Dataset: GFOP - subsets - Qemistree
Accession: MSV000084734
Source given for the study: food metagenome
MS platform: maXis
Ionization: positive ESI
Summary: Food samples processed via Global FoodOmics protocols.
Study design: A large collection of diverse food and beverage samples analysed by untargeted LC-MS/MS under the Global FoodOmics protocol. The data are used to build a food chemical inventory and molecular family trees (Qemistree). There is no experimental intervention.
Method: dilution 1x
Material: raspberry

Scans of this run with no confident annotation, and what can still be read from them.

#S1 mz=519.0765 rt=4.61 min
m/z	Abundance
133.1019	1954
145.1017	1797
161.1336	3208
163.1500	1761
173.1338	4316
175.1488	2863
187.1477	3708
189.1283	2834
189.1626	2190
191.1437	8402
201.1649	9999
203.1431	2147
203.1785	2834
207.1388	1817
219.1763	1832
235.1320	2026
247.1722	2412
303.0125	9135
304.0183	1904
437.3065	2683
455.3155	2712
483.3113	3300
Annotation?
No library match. No formula scored well. Small ions: 145.1017 C11H13+.

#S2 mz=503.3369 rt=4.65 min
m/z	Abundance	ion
119.0853	3503	C9H11+
133.1016	3147	C10H13+
145.1022	3420	C11H13+
147.1169	2685	C11H15+
161.1339	3027
173.1321	4604	C13H17+
175.1476	4294	C13H19+
177.1638	2749	C13H21+
185.1339	3706
187.1480	9999	C14H19+
189.1282	2964	C13H17O+
189.1638	5205	C14H21+
191.1429	5092	C13H19O+
201.1641	8617	C15H21+
203.1429	3095	C14H19O+
363.0872	3913
365.1080	2634
421.3120	4065
439.3228	6176
440.3269	2610
455.3166	2939	C29H43O4+ loss of CH4O2
501.2296	5092
Annotation?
Likely formula C30H46O6 ([M+H]+, ion C30H47O6+).

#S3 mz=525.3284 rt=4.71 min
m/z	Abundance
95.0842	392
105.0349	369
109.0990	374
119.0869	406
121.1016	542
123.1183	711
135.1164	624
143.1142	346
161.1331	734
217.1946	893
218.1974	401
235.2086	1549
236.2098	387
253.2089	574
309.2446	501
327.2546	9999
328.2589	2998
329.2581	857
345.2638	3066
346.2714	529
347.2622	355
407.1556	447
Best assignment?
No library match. No formula scored well. Precursor loses C6H12O6 to 345.2638. Small ions: 161.1331 C12H17+, 135.1164 C10H15+, 121.1016 C9H13+.

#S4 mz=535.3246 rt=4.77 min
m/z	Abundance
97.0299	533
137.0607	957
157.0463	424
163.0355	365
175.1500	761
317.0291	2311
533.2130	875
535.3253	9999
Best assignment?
Ion formula C28H48NaO8+; adduct and structure open. Another ion of the same compound would help confirm this.

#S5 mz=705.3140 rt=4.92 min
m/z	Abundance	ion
166.0855	1493	C9H12NO2+
204.0655	2245	C11H10NO3+
285.1239	1232	C16H17N2O3+
303.1338	2077	C16H19N2O4+
325.1195	4143	C18H17N2O4+
326.1207	1006
357.1480	1395	C24H21O3+
365.1492	1446	C21H21N2O4+
462.1633	2593	C22H26N2O9+•
474.1670	7826	C26H24N3O6+
475.1703	2312
490.2360	2478
492.2492	1640	C28H34N3O5+
506.1939	1594
518.2281	2245	C29H32N3O6+ loss of C8H13NO4
550.2539	2376	C30H36N3O7+ loss of C7H9NO3
585.2371	1980	C34H35NO8+•
609.2333	1130	C34H33N4O7+ loss of C3H12O3
627.2458	9999	C34H35N4O8+ loss of C3H10O2
628.2513	4760
659.2731	1286
675.3025	1185	C36H43N4O9+ loss of CH2O
Annotation?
Likely formula C37H44N4O10 ([M+H]+, ion C37H45N4O10+). Likely class: Tetrapyrroles and derivatives.
Structure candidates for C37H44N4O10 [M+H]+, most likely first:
  COC(=O)C1C(=O)c2c([nH]c(Cc3[nH]c(C=O)c(C)c3CCO)c2C)C1c1[nH]c(CC2NC(=O)C(CCOC(C)=O)=C2C)c(C)c1CCC(=O)O (in silico) (11%)
  not listed (89%)

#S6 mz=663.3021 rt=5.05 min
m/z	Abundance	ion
150.0919	2494	C9H12NO+
166.0859	1756	C9H12NO2+
204.0648	1290	C11H10NO3+
281.1300	804
299.1398	2340	C17H19N2O3+
309.1241	1871	C18H17N2O3+
325.1194	1825	C18H17N2O4+
337.1200	9999	C22H15N3O+•
338.1237	1867
339.1321	850
369.1484	1399	C25H21O3+
446.2106	873
448.2245	2717
449.2267	1119
474.2028	7128	C27H28N3O5+ loss of C8H15NO4
475.2055	2705
476.2148	681
506.2291	3181	C28H32N3O6+ loss of C7H11NO3
507.2344	925
622.0275	1254
631.2791	1595
632.2744	906
Identity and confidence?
Likely formula C35H42N4O9 ([M+H]+, ion C35H43N4O9+). Likely class: Tetrapyrroles and derivatives. This scan alone may not settle the call.
Structure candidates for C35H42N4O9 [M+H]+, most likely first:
  CCc1c(Cc2[nH]c3c(c2C)C(=O)C(C(=O)OC)C3c2[nH]c(CC3NC(=O)C(C(O)CO)=C3C)c(C)c2CCC(=O)O)[nH]c(C=O)c1C (in silico) (5%)
  COC(=O)C1C(=O)c2c([nH]c(Cc3[nH]c(C=O)c(C)c3CCO)c2C)C1c1[nH]c(CC2NC(=O)C(CCO)=C2C)c(C)c1CCC(=O)O (in silico) (4%)
  CC(=O)CCc1c(C2c3[nH]c(Cc4[nH]c(C=O)c(C)c4CCO)c(C)c3C(=O)C2C(=O)O)[nH]c(CC2NC(=O)C(C(O)CO)=C2C)c1C (3%)
  not listed (88%)

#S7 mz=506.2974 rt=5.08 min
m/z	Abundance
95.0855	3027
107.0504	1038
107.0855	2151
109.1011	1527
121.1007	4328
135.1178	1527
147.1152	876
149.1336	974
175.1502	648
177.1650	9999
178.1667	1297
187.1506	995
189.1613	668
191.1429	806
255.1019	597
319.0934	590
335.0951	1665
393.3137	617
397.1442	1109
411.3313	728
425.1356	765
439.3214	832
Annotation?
Likely formula C24H40O10 ([M+NH4]+, ion C24H44NO10+).

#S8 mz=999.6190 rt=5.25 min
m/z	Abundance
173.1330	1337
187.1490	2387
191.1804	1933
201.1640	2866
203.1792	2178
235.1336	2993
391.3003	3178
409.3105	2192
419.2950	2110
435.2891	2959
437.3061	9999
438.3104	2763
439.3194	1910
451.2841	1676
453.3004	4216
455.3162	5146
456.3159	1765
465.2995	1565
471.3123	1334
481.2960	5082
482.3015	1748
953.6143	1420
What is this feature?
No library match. No formula scored well. Precursor loses CH2O2 to 953.6143. Small ions: 173.1330 C13H17+.

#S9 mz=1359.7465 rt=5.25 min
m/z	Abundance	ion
187.1489	1813	C14H19+
191.1801	1577	C14H23+
201.1648	1806	C15H21+
203.1803	2106	C15H23+
235.1333	2756	C14H19O3+
391.3013	2524
409.3110	1898	C28H41O2+
419.2965	2112
435.2904	2549	C29H39O3+
437.3060	9999	C29H41O3+
438.3101	2751
439.3204	2267	C29H43O3+
453.3012	4211	C29H41O4+
454.3054	1304
455.3168	7021	C29H43O4+
456.3195	1981
465.3005	1673	C30H41O4+
471.3109	1625	C29H43O5+
481.2960	3962	C30H41O5+
482.2994	1380
483.3103	1937	C30H43O5+
499.3065	2340	C30H43O6+
What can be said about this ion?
[M+H]+ of C72H110O24; probably Coreanoside F1, CC1CCC2(C(=O)OC3OC(CO)C(O)C(O)C3O)CCC3(C)C(=CCC4C5(C)CC(O)C(O)C(C)(C(=O)OC6C(O)CC7(C)C(CCC8(C)C7CC=C7C9C(C(=O)OC%10OC(CO)C(O)C(O)C%10O)(CCC(C)C9(C)O)CCC78C)C6(CO)C(=O)O)C5CCC43C)C2C1(C)O or a near isomer.
Structure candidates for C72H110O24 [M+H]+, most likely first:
  Coreanoside F1, CC1CCC2(C(=O)OC3OC(CO)C(O)C(O)C3O)CCC3(C)C(=CCC4C5(C)CC(O)C(O)C(C)(C(=O)OC6C(O)CC7(C)C(CCC8(C)C7CC=C7C9C(C(=O)OC%10OC(CO)C(O)C(O)C%10O)(CCC(C)C9(C)O)CCC78C)C6(CO)C(=O)O)C5CCC43C)C2C1(C)O (27%)
  CC1(C)CCC2(C(=O)OC3OC(CO)C(O)C(O)C3O)CCC3(C)C(=CCC4C5(C)CC(O)C(O)C(C)(C(=O)OC6C(O)CC7(C)C(CCC8(C)C7CC=C7C9C(O)C(C)(C)CCC9(C(=O)OC9OC(CO)C(O)C(O)C9O)CCC78C)C6(CO)C(=O)O)C5CCC43C)C2C1O (7%)
  not listed (66%)

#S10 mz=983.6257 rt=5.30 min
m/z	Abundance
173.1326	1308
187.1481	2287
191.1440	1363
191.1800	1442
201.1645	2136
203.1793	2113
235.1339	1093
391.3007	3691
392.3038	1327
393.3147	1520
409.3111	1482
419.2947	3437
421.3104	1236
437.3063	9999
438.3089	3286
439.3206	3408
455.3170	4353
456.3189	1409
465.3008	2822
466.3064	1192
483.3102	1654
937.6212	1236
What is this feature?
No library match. No formula scored well. Precursor loses CH2O2 to 937.6212. Small ions: 173.1326 C13H17+.

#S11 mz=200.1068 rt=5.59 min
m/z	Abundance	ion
106.0643	1960	C7H8N+ loss of C6H6O
107.0713	1550
108.0442	1994	C6H6NO+ loss of C7H8
109.0525	9999	C6H7NO+•
110.0575	555
167.0709	444
185.0806	497
200.1079	4040	precursor
What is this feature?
Likely formula C13H13NO ([M+H]+, ion C13H14NO+). This scan alone may not settle the call.

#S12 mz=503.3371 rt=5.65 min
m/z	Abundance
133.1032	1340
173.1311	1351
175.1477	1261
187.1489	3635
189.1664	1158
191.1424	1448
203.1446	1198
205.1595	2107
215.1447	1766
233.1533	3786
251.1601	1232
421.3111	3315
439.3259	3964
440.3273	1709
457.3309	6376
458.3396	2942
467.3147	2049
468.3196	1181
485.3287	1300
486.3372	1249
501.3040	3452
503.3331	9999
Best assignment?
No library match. No formula scored well. Precursor loses 2 H2O to 467.3147, CH2O2 to 457.3309.

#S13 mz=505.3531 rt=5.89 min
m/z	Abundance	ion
119.0855	3318	C9H11+
135.1167	3069	C10H15+
145.1007	2827	C11H13+
147.1171	7172	C11H15+
161.1327	2983	C12H17+
173.1322	3401	C13H17+
175.1494	3772
187.1490	8808	C14H19+
189.1647	3220	C14H21+
199.1488	3391	C15H19+
201.1644	5683	C15H21+
203.1450	4799
205.1589	3242	C14H21O+
213.1640	5654	C16H21+
217.1592	3991	C15H21O+
351.2693	3020
405.3140	5478	C29H41O+ loss of CH8O5
423.3275	9999
424.3300	3252
441.3373	3361	C29H45O3+ loss of CH2O2 + H2O
451.3208	4931	C30H43O3+ loss of 3 H2O
469.3336	2910
What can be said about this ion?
Ion formula C30H49O6+; adduct and structure open. Likely class: Prenol lipids.

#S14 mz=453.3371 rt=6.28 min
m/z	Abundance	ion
107.0845	1525
119.0859	2763	C9H11+
121.0990	1296
133.1006	2629	C10H13+
135.1166	1825	C10H15+
145.1027	2173
147.1176	1592	C11H15+
159.1177	2610	C12H15+
161.1329	1196	C12H17+
173.1326	1595	C13H17+
175.1483	2481	C13H19+
177.1641	4367	C13H21+
187.1481	3515	C14H19+
189.1635	3015	C14H21+
201.1639	6264	C15H21+
202.1690	1119
203.1804	2158	C15H23+
205.1597	9999	C14H21O+
206.1624	2143
407.3328	3635
408.3344	1387
435.3224	1205
What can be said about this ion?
Tentatively C=C(C)C1CCC2(C(=O)O)CCC3(C)C(CCC4C5(C)CCC(=O)C(C)(C)C5C(O)CC43C)C12 or a related isomer (C30H46O4, [M+H-H2O]+). Likely class: Prenol lipids.
Structure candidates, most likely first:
  C=C(C)C1CCC2(C(=O)O)CCC3(C)C(CCC4C5(C)CCC(=O)C(C)(C)C5C(O)CC43C)C12 as [M+H-H2O]+ (33%)
  CC(C)C1C2CC3(CCC4(C)C(=CCC5C6(C)CCC(=O)C(C)(C)C6CCC54C)C13)C(=O)O2 as [M+H]+ (4%)
  not listed (63%)

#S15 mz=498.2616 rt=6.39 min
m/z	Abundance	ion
95.0875	608
107.0851	815	C8H11+
120.9658	3401
123.1145	483
164.0082	3569	C2H8NNaO4P+
195.0036	709	C3H9NaO6P+
228.9816	558
261.2246	590
335.1867	483
335.2586	9999	C21H35O3+ loss of C2H7NNaO4P
336.2641	2322
357.2401	1154	C21H34NaO3+ loss of C2H8NO4P
453.1770	496
455.2164	3864	C21H37NaO7P+ loss of C2H5N
456.2169	903
471.1771	1612
498.2583	583	precursor
Identity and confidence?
A weak lead: LPE 18:3, C23H42NO7P, [M+Na]+.

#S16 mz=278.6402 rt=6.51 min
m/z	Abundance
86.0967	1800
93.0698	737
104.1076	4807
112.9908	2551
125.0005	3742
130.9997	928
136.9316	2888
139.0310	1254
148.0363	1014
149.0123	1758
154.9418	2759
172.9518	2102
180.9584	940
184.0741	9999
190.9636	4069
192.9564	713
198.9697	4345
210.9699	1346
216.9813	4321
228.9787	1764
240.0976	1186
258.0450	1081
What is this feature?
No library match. No formula scored well.

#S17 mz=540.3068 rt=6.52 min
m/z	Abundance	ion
86.0962	528	C5H12N+
104.1073	2524	C5H14NO+
146.9819	1932	C2H5NaO4P+
184.0729	725
335.2585	922	C21H35O3+
336.2635	500
471.1811	517
481.1400	324
481.2337	9999	C23H39NaO7P+ loss of C3H9N
482.2376	2680
483.2449	420
500.3166	622
540.3057	1352	precursor
What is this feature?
Likely formula C26H48NO7P ([M+Na]+, ion C26H48NNaO7P+). Likely class: Glycerophospholipids.

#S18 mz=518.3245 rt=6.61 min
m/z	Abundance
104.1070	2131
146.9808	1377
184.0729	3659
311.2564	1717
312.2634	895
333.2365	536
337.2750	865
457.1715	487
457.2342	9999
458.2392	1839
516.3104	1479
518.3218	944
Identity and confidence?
Likely formula C26H48NO7P ([M+H]+, ion C26H49NO7P+).

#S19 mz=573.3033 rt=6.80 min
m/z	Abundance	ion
155.0112	1712	C3H8O5P+
173.0222	454
261.0380	654	C6H14O9P+
313.2744	9999	C19H37O3+
314.2740	2334
335.0741	432	C9H20O11P+
What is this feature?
Probably LPI 16:0, C25H49O12P, as [M+H]+.

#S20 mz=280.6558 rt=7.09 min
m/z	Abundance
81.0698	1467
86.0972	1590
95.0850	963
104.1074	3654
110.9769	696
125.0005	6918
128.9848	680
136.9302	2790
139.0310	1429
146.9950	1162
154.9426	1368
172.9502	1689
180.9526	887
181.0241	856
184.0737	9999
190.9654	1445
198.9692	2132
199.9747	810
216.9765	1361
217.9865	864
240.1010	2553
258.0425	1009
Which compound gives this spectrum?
Likely inorganic or metal-containing ion. This scan alone may not settle the call.

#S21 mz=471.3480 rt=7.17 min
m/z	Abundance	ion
119.0845	175
121.1001	169
135.1187	301
147.1158	208
161.1279	139
163.1459	144
173.1327	156	C13H17+
175.1485	321	C13H19+
189.1638	840	C14H21+
191.1792	427	C14H23+
199.1486	154	C15H19+
217.1586	482	C15H21O+
235.1707	929
236.1720	214
253.1937	134
271.2060	311	C19H27O+
317.2115	361	C20H29O3+ loss of C10H18O
407.3307	305	C29H43O+ loss of CH2O2 + H2O
425.3430	1180	C29H45O2+ loss of CH2O2
426.3459	374
453.3377	134	C30H45O3+ loss of H2O
471.3471	9999	precursor
Annotation?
Tentatively enoxolone, CC1(C(=O)O)CCC2(C)CCC3(C)C(=CC(=O)C4C5(C)CCC(O)C(C)(C)C5CCC43C)C2C1 (C30H46O4, [M+H]+).
Structure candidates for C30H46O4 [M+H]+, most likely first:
  enoxolone, CC1(C(=O)O)CCC2(C)CCC3(C)C(=CC(=O)C4C5(C)CCC(O)C(C)(C)C5CCC43C)C2C1 (59%)
  Obtusilin, CC1CCC2(C(=O)O)CCC3(C)C(=CC(=O)C4C5(C)CCC(O)C(C)(C)C5CCC43C)C2C1C (7%)
  CC1(C)CCC2(C(=O)O)CCC3(C)C(=CC(=O)C4C5(C)CCC(O)C(C)(C)C5CCC43C)C2C1 (5%)
  not listed (29%)

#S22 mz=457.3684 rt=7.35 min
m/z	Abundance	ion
95.0855	222	C7H11+
107.0857	209	C8H11+
109.1012	234	C8H13+
119.0858	293	C9H11+
121.1015	333	C9H13+
123.1164	215	C9H15+
133.1012	254	C10H13+
135.1171	463	C10H15+
147.1176	293	C11H15+
175.1482	591	C13H19+
177.1646	353	C13H21+
189.1639	586	C14H21+
191.1801	219	C14H23+
203.1804	479	C15H23+
221.1904	264	C15H25O+
235.1712	603
285.2220	255	C20H29O+ loss of C10H20O2
303.2316	413	C20H31O2+ loss of C10H18O
421.3467	272	C30H45O+ loss of 2 H2O
439.3591	1313
440.3615	531
457.3687	9999	precursor
Which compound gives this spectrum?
Likely formula C30H48O3 ([M+H]+, ion C30H49O3+). Likely class: Prenol lipids.
